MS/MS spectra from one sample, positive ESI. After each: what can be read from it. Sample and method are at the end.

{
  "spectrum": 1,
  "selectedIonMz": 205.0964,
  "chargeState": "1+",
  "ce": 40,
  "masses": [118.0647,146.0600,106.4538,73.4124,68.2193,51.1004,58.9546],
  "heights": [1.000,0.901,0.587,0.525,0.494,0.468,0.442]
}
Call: The ion is C11H13N2O2+. Some main peaks are unassigned, so the spectrum may be mixed. Elutes at 8.2 min.

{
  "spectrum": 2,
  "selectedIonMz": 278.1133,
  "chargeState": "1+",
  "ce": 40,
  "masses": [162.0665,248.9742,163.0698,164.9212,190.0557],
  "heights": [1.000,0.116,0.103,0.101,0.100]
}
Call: Ion formula probably C13H16N3O4+. Elutes at 8.1 min.
Annotated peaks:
  162.0665 = C8H8N3O+

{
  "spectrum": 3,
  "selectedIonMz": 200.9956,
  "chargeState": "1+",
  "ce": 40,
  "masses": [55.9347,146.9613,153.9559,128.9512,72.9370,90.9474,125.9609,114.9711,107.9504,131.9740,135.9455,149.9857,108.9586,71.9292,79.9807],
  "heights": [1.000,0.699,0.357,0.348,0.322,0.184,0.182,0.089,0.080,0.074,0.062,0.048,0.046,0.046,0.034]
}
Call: Reads as inorganic or metal-containing ion. The spectrum may be mixed. Elutes at 7.9 min.

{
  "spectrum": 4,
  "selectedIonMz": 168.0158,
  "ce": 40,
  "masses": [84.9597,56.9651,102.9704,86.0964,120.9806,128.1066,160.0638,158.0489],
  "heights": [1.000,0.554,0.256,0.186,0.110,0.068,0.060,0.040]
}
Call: Reads as inorganic or metal-containing ion. The spectrum may be mixed. Elutes at 8.2 min.

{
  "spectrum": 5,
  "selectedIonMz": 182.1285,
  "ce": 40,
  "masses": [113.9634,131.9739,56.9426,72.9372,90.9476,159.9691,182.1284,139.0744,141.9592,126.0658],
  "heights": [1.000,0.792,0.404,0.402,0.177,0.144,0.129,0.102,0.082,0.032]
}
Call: Ion formula probably C9H16N3O+. This spectrum alone may not be enough to confirm it. Some main peaks are unassigned, so the spectrum may be mixed. Elutes at 8.5 min.

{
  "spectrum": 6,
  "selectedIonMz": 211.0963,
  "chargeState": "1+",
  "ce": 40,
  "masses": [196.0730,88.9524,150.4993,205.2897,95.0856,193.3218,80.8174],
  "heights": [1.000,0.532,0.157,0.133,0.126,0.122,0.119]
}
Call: Ion formula probably C11H15O4+. Elutes at 8.5 min.
Annotated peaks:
  196.0730 = C10H12O4+•
  95.0856 = C7H11+

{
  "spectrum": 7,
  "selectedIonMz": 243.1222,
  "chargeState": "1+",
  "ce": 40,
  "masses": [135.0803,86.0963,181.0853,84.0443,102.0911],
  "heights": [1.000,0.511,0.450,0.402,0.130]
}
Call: Formula: undetermined. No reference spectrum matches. Elutes at 8.0 min.

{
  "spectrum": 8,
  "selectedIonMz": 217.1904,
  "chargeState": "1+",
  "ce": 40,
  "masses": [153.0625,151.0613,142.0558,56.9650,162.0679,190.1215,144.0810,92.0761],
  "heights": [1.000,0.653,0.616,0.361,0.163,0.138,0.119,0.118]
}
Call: Formula: undetermined. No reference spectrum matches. The spectrum may be mixed. Elutes at 8.5 min.

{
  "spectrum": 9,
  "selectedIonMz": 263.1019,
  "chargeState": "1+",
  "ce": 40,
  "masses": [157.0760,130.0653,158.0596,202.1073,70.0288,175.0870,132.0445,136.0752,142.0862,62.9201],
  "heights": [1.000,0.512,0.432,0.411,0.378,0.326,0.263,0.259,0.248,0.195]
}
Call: C13H15N2O4+; most likely C13H14N2O4 as [M+H]+. No structure assigned. Likely class: Indoles and derivatives. A better scan would help confirm this. Elutes at 8.0 min.
Annotated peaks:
  175.0870 = C10H11N2O+ (loss of C3H4O3)
  158.0596 = C10H8NO+
  157.0760 = C10H9N2+
  142.0862 = C7H12NO2+
  136.0752 = C8H10NO+
  132.0445 = C8H6NO+
  130.0653 = C9H8N+
  70.0288 = C3H4NO+
Candidates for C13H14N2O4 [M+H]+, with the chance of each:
  CC(=O)N1C(C(=O)O)CC2(O)c3ccccc3NC12 (36%)
  2-acetamido-3-(2-oxo-1,3-dihydroindol-3-yl)propanoic acid, CC(=O)NC(CC1C(=O)Nc2ccccc21)C(=O)O (15%)
  not listed (49%)

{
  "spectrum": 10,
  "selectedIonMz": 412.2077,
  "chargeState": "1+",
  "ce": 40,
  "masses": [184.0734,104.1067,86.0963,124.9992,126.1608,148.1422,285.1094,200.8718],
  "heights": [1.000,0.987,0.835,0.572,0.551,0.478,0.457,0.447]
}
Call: A weak lead: LPC 9:1;O, C17H34NO8P, [M+H]+. Elutes at 8.3 min.
Annotated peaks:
  285.1094 = C10H22O7P+
  184.0734 = C5H15NO4P+
  124.9992 = C2H6O4P+
  104.1067 = C5H14NO+
  86.0963 = C5H12N+

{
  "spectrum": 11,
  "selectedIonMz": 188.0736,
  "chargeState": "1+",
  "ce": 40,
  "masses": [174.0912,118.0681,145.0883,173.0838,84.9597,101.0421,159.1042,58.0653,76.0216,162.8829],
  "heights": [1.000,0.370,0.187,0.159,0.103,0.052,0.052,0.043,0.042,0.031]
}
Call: The ion is C8H14NO2S+. This ion alone may not settle the call. Some main peaks are unassigned, so the spectrum may be mixed. Elutes at 8.5 min.

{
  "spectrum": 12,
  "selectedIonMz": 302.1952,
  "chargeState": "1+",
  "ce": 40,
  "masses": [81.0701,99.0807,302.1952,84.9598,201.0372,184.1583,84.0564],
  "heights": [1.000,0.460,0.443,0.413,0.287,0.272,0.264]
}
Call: Ion formula probably C15H28NO5+. A better scan would help confirm this. Elutes at 8.4 min.
Annotated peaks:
  302.1952 = C15H28NO5+ (precursor)
  99.0807 = C6H11O+
  81.0701 = C6H9+

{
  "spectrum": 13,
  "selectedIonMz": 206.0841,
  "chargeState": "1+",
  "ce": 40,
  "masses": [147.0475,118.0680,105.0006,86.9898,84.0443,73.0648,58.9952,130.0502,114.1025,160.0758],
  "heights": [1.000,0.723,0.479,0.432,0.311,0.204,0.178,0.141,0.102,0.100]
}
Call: Tentatively N-Acetyl-S-propyl-cysteine, CCCSCC(NC(C)=O)C(=O)O (C8H15NO3S, [M+H]+). Likely class: Carboxylic acids and derivatives. Elutes at 8.5 min.
Annotated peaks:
  147.0475 = C6H11O2S+ (loss of C2H5NO)
  130.0502 = C5H8NO3+ (loss of C3H8S)
  118.0680 = C5H12NS+ (loss of C3H4O3)
  105.0006 = C3H5O2S+
  86.9898 = C3H3OS+
  84.0443 = C4H6NO+
  73.0648 = C4H9O+
  58.9952 = C2H3S+
Candidates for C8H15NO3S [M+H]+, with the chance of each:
  N-Acetyl-S-propyl-cysteine, CCCSCC(NC(C)=O)C(=O)O (65%)
  not listed (35%)

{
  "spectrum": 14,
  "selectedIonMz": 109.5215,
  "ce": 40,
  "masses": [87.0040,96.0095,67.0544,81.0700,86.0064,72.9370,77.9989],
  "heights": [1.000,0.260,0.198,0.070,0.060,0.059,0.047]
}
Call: Formula: undetermined. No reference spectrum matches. The spectrum may be mixed. Elutes at 8.4 min.

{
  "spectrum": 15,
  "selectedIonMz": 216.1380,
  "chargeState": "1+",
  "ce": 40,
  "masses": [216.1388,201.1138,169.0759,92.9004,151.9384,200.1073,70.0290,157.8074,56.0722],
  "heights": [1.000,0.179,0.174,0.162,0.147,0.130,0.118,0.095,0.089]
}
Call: Ion formula probably C14H18NO+. Elutes at 8.0 min.

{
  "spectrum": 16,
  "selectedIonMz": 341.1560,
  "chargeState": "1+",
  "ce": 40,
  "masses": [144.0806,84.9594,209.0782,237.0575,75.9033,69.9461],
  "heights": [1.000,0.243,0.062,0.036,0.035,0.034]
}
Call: Formula: undetermined. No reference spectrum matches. Elutes at 8.1 min.

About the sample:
Organism: Canis lupus familiaris
Acquired on: Thermo Q Exactive Orbitrap
Run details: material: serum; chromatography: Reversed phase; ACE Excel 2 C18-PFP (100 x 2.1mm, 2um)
Project: Canine Diabetes - Preliminary Evaluation of Testing Methods
Accession: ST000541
